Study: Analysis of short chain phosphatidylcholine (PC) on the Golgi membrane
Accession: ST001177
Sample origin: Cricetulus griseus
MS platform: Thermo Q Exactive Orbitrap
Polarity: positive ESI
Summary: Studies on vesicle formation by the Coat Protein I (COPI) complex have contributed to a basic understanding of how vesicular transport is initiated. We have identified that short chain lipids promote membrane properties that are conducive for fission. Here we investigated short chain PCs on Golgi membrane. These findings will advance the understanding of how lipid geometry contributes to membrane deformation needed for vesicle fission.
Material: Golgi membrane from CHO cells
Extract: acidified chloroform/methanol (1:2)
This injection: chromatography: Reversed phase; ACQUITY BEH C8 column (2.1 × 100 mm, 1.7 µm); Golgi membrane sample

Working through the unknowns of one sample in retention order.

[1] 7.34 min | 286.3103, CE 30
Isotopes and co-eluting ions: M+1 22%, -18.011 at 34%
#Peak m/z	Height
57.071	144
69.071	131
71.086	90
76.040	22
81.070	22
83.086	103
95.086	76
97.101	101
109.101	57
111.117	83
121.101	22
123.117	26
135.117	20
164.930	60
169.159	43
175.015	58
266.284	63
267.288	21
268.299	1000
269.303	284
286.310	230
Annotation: Composition C18H40NO+; not identified further.

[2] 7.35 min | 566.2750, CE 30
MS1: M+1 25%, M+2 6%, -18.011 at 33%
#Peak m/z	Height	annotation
69.034	21
81.034	29
81.070	28
83.050	23
89.060	132
105.070	147	C8H9+
111.044	73	C6H7O2+
119.049	1000	C8H7O+
120.052	80
123.117	29
129.055	30
133.086	37
184.073	162	C9H12O4+•
265.106	84
331.130	32
369.181	21
387.191	25
395.101	33
396.105	21
452.167	22
Annotation: Likely formula C32H36O8 ([M+NH4]+, ion C32H40NO8+). Confidence 0.80.

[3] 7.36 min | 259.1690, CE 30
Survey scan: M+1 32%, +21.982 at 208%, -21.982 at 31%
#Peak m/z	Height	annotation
57.071	63	C4H9+
59.050	29	C3H7O+
69.071	27	C5H9+ (loss of C12H14O2)
71.086	9	C5H11+ (loss of C12H12O2)
81.070	7	C6H9+ (loss of C11H14O2)
83.086	26	C6H11+ (loss of C11H12O2)
95.086	13	C7H11+ (loss of C10H12O2)
103.076	38	C5H11O2+ (loss of C12H12)
107.086	8	C8H11+ (loss of C9H12O2)
109.101	33	C8H13+ (loss of C9H10O2)
119.049	15	C8H7O+ (loss of C9H16O)
119.086	11	C9H11+ (loss of C8H12O2)
121.101	9	C9H13+ (loss of C8H10O2)
123.080	13	C8H11O+ (loss of C9H12O)
125.096	9	C8H13O+ (loss of C9H10O)
126.848	8
135.117	11	C10H15+ (loss of C7H8O2)
137.096	11	C9H13O+ (loss of C8H10O)
138.939	6
139.075	9	C8H11O2+ (loss of C9H12)
149.132	7	C11H17+ (loss of C6H6O2)
150.135	8
151.148	8	C11H19+ (loss of C6H4O2)
153.154	8
157.101	10	C12H13+ (loss of C5H10O2)
175.112	42	C12H15O+ (loss of C5H8O)
181.101	7	C14H13+ (loss of C3H10O2)
195.138	60	C12H19O2+ (loss of C5H4)
196.141	48
197.143	121
198.146	8
199.111	39	C14H15O+ (loss of C3H8O)
203.046	29
230.248	9
254.951	13
259.169	1000	precursor
Annotation: Tentative composition C17H23O2+. Confidence 0.81.

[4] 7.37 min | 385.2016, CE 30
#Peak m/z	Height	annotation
56.050	28
57.071	61	C4H9+
69.034	54	C4H5O+
71.050	22
74.097	183
81.034	38
83.050	80	C5H7O+
85.029	28
85.065	57	C5H9O+
86.060	23
93.070	24
95.011	20
104.071	143
105.070	508	C8H9+
111.044	81	C6H7O2+
119.049	1000	C8H7O+
120.052	99
121.065	83	C8H9O+
122.081	22
123.117	24
129.054	59	C6H9O3+
144.993	67	C3H6NaO3S+
175.015	52
215.143	43	C15H19O+ (loss of C3H15NaO4S)
227.046	44
283.109	107
313.120	24
313.180	82
331.130	114
Annotation: Tentative composition C18H34NaO5S+. This ion alone may not settle the call. Confidence 0.78. The spectrum may be mixed.

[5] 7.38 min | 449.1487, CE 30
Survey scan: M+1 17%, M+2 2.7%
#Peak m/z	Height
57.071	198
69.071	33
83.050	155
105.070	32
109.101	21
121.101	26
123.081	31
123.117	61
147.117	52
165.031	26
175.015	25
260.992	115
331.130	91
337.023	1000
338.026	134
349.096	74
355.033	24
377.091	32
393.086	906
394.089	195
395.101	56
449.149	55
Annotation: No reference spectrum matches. No confident formula. By mass alone: 147.117 C11H15+, 83.050 C5H7O+.

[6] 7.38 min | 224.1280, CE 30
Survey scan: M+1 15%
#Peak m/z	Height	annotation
57.071	82	C4H9+ (loss of C8H9NO3)
58.066	134	C3H8N+ (loss of C9H10O3)
60.082	85	C3H10N+ (loss of C9H8O3)
69.071	79	C5H9+ (loss of C7H9NO3)
71.050	27	C4H7O+ (loss of C8H11NO2)
71.086	43	C5H11+ (loss of C7H7NO3)
79.055	47	C6H7+ (loss of C6H11NO3)
81.070	37	C6H9+ (loss of C6H9NO3)
83.086	88	C6H11+ (loss of C6H7NO3)
85.065	35	C5H9O+ (loss of C7H9NO2)
85.102	32	C6H13+ (loss of C6H5NO3)
91.055	26	C7H7+ (loss of C5H11NO3)
93.070	141	C7H9+ (loss of C5H9NO3)
95.086	104	C7H11+ (loss of C5H7NO3)
97.102	49	C7H13+ (loss of C5H5NO3)
107.086	42	C8H11+ (loss of C4H7NO3)
109.101	138	C8H13+ (loss of C4H5NO3)
111.117	38	C8H15+ (loss of C4H3NO3)
113.060	31	C6H9O2+ (loss of C6H9NO)
119.049	49	C8H7O+ (loss of C4H11NO2)
121.065	152	C8H9O+ (loss of C4H9NO2)
121.101	49	C9H13+ (loss of C3H5NO3)
123.080	41	C8H11O+ (loss of C4H7NO2)
123.117	69
135.117	27	C10H15+ (loss of C2H3NO3)
137.096	34	C9H13O+ (loss of C3H5NO2)
137.132	31	C10H17+ (loss of C2HNO3)
141.000	30
147.117	26	C11H15+ (loss of CH3NO3)
149.132	55	C11H17+ (loss of CHNO3)
163.148	28
165.054	488	C9H9O3+ (loss of C3H9N)
166.058	74
169.086	25	C9H13O3+ (loss of C3H5N)
222.112	28
224.128	1000	precursor
Annotation: Tentative composition C12H18NO3+. Confidence 0.70.

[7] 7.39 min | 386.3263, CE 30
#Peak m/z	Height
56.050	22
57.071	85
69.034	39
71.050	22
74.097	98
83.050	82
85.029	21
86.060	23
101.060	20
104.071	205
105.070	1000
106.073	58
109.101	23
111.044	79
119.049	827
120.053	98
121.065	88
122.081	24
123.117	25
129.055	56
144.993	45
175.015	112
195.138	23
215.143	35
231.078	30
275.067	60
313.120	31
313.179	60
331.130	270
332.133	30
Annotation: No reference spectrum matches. Candidate ion formulas, none certain: C22H44NO4+ (score 0.88, explains 58%). The first would be C22H43NO4 as [M+H]+. Assuming C22H44NO4+: fragments: 129.055 C6H9O3+, 121.065 C8H9O+, 119.049 C8H7O+, 111.044 C6H7O2+, 105.070 C8H9+, 104.071 C4H10NO2+, 83.050 C5H7O+, 74.097 C4H12N+, 57.071 C4H9+. The spectrum may be mixed.

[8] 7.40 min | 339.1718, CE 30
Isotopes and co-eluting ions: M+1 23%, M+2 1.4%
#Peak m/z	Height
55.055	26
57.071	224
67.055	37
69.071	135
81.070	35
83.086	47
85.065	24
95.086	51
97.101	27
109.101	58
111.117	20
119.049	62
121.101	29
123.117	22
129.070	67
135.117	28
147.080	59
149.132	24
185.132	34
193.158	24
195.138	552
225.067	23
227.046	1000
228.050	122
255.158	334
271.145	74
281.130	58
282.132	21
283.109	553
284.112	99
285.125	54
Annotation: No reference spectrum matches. No confident formula. Precursor loses C4H8 to 283.109. By mass alone: 129.070 C10H9+, 109.101 C8H13+, 95.086 C7H11+, 69.071 C5H9+.

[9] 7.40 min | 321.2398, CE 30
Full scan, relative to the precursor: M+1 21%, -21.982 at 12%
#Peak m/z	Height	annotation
57.071	162	C4H9+
69.071	244	C5H9+
81.070	109	C6H9+
83.086	92	C6H11+
85.065	206	C5H9O+
95.086	132	C7H11+
99.081	43	C6H11O+
107.086	117	C8H11+
109.065	39	C7H9O+
109.101	304	C8H13+
110.105	32
111.117	42	C8H15+
119.049	135
119.086	277	C9H11+
120.089	86
121.101	118	C9H13+
123.081	45	C8H11O+ (loss of C10H23NaO2)
123.117	126
125.096	35	C8H13O+ (loss of C10H21NaO2)
133.101	28	C10H13+ (loss of C8H21NaO3)
135.117	44	C10H15+ (loss of C8H19NaO3)
137.132	33	C10H17+ (loss of C8H17NaO3)
143.085	27
149.132	97	C11H17+ (loss of C7H17NaO3)
151.112	23	C10H15O+ (loss of C8H19NaO2)
152.851	23
177.164	26	C13H21+ (loss of C5H13NaO3)
193.159	28	C13H21O+ (loss of C5H13NaO2)
195.138	513	C12H19O2+ (loss of C6H15NaO)
201.127	27
211.051	92
255.159	166
267.114	50
280.025	24
305.247	27
321.240	1000	precursor
Annotation: Tentative composition C18H34NaO3+. This scan alone may not settle the call. Confidence 0.88.
Possible structures for C18H34O3 [M+Na]+ (probability): FA 18:1+1O, CCCCCCCCC1OC1CCCCCCCC(=O)O 7% | 12-Oxooctadecanoic acid, CCCCCCC(=O)CCCCCCCCCCC(=O)O 4% | none of these 89%

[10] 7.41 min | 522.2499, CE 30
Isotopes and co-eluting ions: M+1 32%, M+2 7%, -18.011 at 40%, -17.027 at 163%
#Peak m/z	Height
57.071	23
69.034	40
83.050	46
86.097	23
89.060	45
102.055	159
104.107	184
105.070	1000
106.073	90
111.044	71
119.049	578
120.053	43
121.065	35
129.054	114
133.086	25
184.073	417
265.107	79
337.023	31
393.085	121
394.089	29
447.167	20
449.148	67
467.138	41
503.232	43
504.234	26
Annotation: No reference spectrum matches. Candidate ion formulas, none certain: C30H36NO7+ (score 0.12, explains 87%). By mass alone: 129.054 C6H9O3+, 111.044 C6H7O2+, 105.070 C8H9+, 104.107 C5H14NO+, 102.055 C4H8NO2+. Often a marker: 104.107 (choline); isomers are possible.

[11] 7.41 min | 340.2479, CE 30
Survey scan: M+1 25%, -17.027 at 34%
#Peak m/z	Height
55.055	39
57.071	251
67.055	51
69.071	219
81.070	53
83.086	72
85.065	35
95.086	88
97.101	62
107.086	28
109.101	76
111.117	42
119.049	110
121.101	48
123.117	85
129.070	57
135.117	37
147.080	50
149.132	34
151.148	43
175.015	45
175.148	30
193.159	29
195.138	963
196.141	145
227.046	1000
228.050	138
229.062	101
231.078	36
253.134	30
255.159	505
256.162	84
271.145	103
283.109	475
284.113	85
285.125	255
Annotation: Likely formula C19H30O4 ([M+NH4]+, ion C19H34NO4+).

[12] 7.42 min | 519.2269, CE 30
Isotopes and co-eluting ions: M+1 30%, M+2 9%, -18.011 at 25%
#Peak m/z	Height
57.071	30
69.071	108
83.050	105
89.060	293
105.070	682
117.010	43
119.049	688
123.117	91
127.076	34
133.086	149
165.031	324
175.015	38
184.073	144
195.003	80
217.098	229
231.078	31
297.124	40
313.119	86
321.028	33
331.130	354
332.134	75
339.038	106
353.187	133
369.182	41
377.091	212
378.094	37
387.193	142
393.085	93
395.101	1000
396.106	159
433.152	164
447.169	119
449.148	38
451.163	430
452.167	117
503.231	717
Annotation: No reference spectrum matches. No confident formula. By mass alone: 133.086 C6H13O3+, 105.070 C8H9+, 89.060 C4H9O2+, 83.050 C5H7O+, 69.071 C5H9+. Often a marker: 89.060 (polyethylene glycol unit); isomers are possible.

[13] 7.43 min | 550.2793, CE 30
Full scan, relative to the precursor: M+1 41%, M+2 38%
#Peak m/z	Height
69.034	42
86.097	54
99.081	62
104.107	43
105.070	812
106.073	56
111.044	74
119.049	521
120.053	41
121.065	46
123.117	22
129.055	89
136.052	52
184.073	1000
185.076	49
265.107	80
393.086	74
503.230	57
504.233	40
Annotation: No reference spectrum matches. Candidate ion formulas, none certain: C32H40NO7+ (score 0.64, explains 84%). Assuming C32H40NO7+: main product ions: 265.107 C14H17O5+, 129.055 C6H9O3+, 121.065 C8H9O+, 119.049 C8H7O+, 111.044 C6H7O2+, 105.070 C8H9+, 104.107 C5H14NO+, 99.081 C6H11O+, 86.097 C5H12N+, 69.034 C4H5O+.

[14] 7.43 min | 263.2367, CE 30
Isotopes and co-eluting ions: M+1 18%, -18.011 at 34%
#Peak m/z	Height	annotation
57.071	323	C4H9+
67.055	153	C5H7+ (loss of C13H24O)
69.034	140	C4H5O+ (loss of C14H26)
69.071	248	C5H9+ (loss of C13H22O)
71.086	136	C5H11+ (loss of C13H20O)
81.070	343	C6H9+ (loss of C12H22O)
83.050	155	C5H7O+ (loss of C13H24)
83.086	192	C6H11+ (loss of C12H20O)
85.065	123	C5H9O+ (loss of C13H22)
95.086	540	C7H11+ (loss of C11H20O)
97.102	147	C7H13+ (loss of C11H18O)
99.081	128	C6H11O+ (loss of C12H20)
105.070	144	C8H9+ (loss of C10H22O)
107.086	208	C8H11+ (loss of C10H20O)
109.101	585	C8H13+ (loss of C10H18O)
111.044	117
119.049	1000
119.086	120	C9H11+ (loss of C9H20O)
121.101	377	C9H13+ (loss of C9H18O)
123.080	130	C8H11O+ (loss of C10H20)
123.117	636
129.055	156
133.101	177	C10H13+ (loss of C8H18O)
135.117	312	C10H15+ (loss of C8H16O)
137.132	210	C10H17+ (loss of C8H14O)
147.117	169	C11H15+ (loss of C7H16O)
149.133	261	C11H17+ (loss of C7H14O)
151.148	145	C11H19+ (loss of C7H12O)
161.132	212	C12H17+ (loss of C6H14O)
163.148	113	C12H19+ (loss of C6H12O)
164.930	258
175.148	131	C13H19+ (loss of C5H12O)
189.164	140	C14H21+ (loss of C4H10O)
245.226	451	C18H29+ (loss of H2O)
246.229	110
263.237	533	precursor
Annotation: Composition C18H31O+; not identified further. Confidence 1.00.

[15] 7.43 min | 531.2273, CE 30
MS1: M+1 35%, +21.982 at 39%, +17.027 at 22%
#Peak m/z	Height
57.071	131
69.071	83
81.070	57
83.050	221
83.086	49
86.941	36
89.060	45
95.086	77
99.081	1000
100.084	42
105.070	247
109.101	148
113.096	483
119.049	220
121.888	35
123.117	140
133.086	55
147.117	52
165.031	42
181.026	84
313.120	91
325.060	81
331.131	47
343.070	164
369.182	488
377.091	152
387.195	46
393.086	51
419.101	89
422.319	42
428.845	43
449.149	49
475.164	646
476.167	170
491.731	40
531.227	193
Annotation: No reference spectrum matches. No confident formula. By mass alone: 147.117 C11H15+, 113.096 C7H13O+, 109.101 C8H13+, 105.070 C8H9+, 99.081 C6H11O+, 95.086 C7H11+, 83.050 C5H7O+, 81.070 C6H9+, 69.071 C5H9+.

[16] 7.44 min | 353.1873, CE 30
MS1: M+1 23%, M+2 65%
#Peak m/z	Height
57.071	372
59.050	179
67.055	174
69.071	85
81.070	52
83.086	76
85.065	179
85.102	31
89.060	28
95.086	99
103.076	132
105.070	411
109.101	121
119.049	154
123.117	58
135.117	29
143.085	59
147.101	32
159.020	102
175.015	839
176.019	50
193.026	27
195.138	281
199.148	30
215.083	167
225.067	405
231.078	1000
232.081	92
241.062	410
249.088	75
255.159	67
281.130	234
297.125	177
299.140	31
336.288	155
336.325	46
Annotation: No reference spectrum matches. Candidate ion formulas, none certain: C19H30O4P+ (score 0.13, explains 76%). Precursor loses C4H8 to 297.125. By mass alone: 143.085 C11H11+, 109.101 C8H13+, 105.070 C8H9+, 103.076 C5H11O2+, 95.086 C7H11+, 85.065 C5H9O+, 83.086 C6H11+, 81.070 C6H9+, 69.071 C5H9+, 67.055 C5H7+.
